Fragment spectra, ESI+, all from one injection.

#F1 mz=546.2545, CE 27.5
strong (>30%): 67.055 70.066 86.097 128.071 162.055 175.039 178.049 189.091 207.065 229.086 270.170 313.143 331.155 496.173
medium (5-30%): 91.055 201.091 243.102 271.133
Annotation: Fragments: 207.065 C11H11O4+, 175.039 C10H7O3+, 162.055 C9H8NO2+. Best ion formula, uncertain: C25H40NO12+.

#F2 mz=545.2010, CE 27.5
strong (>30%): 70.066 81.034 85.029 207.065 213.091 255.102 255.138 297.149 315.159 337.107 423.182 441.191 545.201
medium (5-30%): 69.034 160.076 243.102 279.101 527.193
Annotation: Unknown.

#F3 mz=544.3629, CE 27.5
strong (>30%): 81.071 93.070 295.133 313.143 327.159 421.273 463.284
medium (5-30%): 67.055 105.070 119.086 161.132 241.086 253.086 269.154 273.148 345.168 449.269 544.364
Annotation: Best ion formula, uncertain: C32H50NO6+.

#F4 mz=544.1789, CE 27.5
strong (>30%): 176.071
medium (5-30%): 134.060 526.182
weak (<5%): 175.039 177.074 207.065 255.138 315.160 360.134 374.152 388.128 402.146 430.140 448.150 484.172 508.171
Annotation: Tentative formulas, best first: C25H31NNaO11+, score 0.66; C31H30NO6S+, score 0.15. Top candidate: [M+Na]+ of C25H31NO11.

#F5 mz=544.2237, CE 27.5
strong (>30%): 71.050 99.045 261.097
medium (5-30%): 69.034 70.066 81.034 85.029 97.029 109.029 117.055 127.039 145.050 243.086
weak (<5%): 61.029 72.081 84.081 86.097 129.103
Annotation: Assigned ions: 261.097 C11H17O7+, 99.045 C5H7O2+, 71.050 C4H7O+. Best ion formula, uncertain: C21H38NO15+. Class: Organooxygen compounds.
Chance of each structure for C21H37NO15 [M+H]+: 19% beta-Galp-(1->4)-[alpha-Rhap-(1->3)]-GlcpNAc-OMe, COC1OC(CO)C(OC2OC(CO)C(O)C(O)C2O)C(OC2OC(C)C(O)C(O)C2O)C1NC(C)=O | 7% COC1OC(CO)C(OC2OC(C)C(O)C(O)C2O)C(OC2OC(CO)C(O)C(O)C2O)C1NC(C)=O | 6% COC1OC(CO)C(O)C(OC2OC(CO)C(O)C(O)C2OC2OC(C)C(O)C(O)C2O)C1NC(C)=O | 4% COC1OC(CO)C(O)C(OC2OC(CO)C(O)C(OC3OC(C)C(O)C(O)C3O)C2NC(C)=O)C1O | 3% COC1OC(CO)C(O)C(OC2OC(COC3OC(C)C(O)C(O)C3O)C(O)C(O)C2NC(C)=O)C1O | 61% something else

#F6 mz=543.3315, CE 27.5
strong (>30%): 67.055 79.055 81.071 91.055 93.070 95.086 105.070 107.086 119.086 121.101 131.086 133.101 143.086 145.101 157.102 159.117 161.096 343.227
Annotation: Ion C32H47O7+, likely [M+H]+ of C32H46O7; structure open.

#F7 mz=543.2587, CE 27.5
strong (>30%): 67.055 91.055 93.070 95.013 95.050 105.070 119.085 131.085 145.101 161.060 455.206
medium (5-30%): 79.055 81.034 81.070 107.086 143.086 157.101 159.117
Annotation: [M+H]+ of C30H38O9; a weak lead is 7-Deacetoxy-7-Oxokhivorin, CC(=O)OC1CC(OC(C)=O)C2(C)C(CC(=O)C3(C)C2CCC2(C)C(c4ccoc4)OC(=O)C4OC423)C1(C)C or something close to it.

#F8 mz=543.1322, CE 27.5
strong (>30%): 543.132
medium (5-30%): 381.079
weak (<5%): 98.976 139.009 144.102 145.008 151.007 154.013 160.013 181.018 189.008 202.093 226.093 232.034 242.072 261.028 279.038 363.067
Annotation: Low-mass fragments fit 144.102 C7H14NO2+. Tentative formulas, best first: C26H22F3N4O4S+, score 0.14.

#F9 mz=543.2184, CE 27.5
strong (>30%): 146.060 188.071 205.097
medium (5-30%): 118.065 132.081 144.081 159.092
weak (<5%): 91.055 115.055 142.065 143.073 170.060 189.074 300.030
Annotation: Low-mass fragments fit 159.092 C10H11N2+, 144.081 C10H10N+, 132.081 C9H10N+, 118.065 C8H8N+. Tentative formulas, best first: C24H35N2O12+, score 0.80.

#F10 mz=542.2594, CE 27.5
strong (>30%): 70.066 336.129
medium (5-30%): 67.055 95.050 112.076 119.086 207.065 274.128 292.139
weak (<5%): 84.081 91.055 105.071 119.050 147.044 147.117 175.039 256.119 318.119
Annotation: Low-mass fragments fit 119.086 C9H11+, 112.076 C6H10NO+, 95.050 C6H7O+.

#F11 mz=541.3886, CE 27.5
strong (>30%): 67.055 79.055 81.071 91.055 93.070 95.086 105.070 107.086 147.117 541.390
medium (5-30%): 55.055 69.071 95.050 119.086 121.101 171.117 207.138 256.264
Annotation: Fragment formulas: 93.070 C7H9+, 81.071 C6H9+, 79.055 C6H7+, 67.055 C5H7+. Best ion formula, uncertain: C34H53O5+.

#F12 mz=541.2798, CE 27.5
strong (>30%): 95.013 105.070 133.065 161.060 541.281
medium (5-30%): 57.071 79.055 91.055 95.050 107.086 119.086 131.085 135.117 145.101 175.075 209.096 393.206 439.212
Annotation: Best ion formula, uncertain: C31H41O8+.

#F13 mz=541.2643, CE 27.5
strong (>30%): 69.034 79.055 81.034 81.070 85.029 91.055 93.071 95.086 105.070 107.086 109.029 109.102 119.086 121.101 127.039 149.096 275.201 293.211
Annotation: Low-mass fragments fit 127.039 C6H7O3+, 121.101 C9H13+, 119.086 C9H11+, 109.029 C6H5O2+, 107.086 C8H11+, 105.070 C8H9+, 95.086 C7H11+, 85.029 C4H5O2+.

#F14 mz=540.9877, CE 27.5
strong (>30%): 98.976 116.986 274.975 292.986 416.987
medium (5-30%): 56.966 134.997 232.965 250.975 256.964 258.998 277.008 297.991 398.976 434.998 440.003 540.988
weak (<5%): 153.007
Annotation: Likely inorganic or metal-containing ion.

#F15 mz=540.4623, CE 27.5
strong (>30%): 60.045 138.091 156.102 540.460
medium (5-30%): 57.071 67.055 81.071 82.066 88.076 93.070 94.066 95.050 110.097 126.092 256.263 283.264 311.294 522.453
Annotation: Losses from the precursor: H2O to 522.453. Low-mass fragments fit 156.102 C8H14NO2+, 138.091 C8H12NO+, 126.092 C7H12NO+, 110.097 C7H12N+, 95.050 C6H7O+, 94.066 C6H8N+, 93.070 C7H9+.

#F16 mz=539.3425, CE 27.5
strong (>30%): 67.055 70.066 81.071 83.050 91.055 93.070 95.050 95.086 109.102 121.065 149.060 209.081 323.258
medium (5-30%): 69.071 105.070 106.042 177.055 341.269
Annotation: Low-mass fragments fit 121.065 C8H9O+, 109.102 C8H13+, 105.070 C8H9+, 95.086 C7H11+, 95.050 C6H7O+, 93.070 C7H9+, 91.055 C7H7+. Commonly read as 91.055 (benzyl or tropylium), though other structures fit.

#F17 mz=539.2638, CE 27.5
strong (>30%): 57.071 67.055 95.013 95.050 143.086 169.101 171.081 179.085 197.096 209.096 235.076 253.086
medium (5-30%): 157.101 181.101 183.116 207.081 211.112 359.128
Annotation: Best ion formula, uncertain: C31H39O8+.

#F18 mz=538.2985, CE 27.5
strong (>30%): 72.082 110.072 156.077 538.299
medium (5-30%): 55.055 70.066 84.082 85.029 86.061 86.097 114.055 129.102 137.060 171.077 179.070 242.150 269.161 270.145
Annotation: Fragment formulas: 156.077 C6H10N3O2+, 72.082 C4H10N+. Ion C24H40N7O7+, likely [M+H]+ of C24H39N7O7; structure open. Class: Polypeptides.

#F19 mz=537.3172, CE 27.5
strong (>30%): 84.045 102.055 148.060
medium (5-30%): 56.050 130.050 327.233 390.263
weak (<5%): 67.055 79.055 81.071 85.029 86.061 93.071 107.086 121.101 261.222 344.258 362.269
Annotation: Fragments: 148.060 C5H10NO4+, 102.055 C4H8NO2+, 84.045 C4H6NO+. Ion C28H45N2O8+, likely [M+H]+ of C28H44N2O8; structure open. Class: Carboxylic acids and derivatives.

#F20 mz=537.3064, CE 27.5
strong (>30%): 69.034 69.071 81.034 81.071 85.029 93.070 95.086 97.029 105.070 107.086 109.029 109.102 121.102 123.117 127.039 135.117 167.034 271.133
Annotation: Peaks explained: 167.034 C8H7O4+, 127.039 C6H7O3+, 85.029 C4H5O2+, 81.071 C6H9+. Best ion formula, uncertain: C29H45O9+.

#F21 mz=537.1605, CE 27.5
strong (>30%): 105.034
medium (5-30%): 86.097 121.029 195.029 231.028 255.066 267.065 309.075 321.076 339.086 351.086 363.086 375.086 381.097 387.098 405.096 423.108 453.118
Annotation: Low-mass fragments fit 86.097 C5H12N+. Commonly read as 86.097 (leucine or isoleucine immonium), though other structures fit.

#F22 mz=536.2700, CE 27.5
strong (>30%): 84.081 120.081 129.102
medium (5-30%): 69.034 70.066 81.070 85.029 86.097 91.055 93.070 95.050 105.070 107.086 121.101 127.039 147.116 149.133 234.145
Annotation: Fragment formulas: 120.081 C8H10N+, 84.081 C5H10N+. Best ion formula, uncertain: C24H42NO12+.

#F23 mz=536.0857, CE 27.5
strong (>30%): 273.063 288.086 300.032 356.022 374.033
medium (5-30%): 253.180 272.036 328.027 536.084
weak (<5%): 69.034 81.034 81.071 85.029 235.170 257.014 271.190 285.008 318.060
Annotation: Losses from the precursor: C6H10O5 to 374.033, C6H12O6 to 356.022.

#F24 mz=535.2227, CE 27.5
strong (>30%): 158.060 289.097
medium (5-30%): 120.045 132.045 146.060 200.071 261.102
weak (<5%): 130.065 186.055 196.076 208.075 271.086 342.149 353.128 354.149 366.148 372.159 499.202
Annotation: Best ion formula, uncertain: C33H31N2O5+.

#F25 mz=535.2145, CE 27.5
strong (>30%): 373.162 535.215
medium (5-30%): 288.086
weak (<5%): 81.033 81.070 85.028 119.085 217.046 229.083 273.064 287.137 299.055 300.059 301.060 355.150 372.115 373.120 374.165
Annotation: Losses from the precursor: C6H10O5 to 373.162. Ion C25H36NaO11+, likely [M+Na]+ of C25H36O11; structure open.

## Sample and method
Study organism: Citrus trifoliata
Mass spectrometer: Q Exactive
Project: Reference metabolome of Citrus trifoliata, several tissues, redundant spectra removed
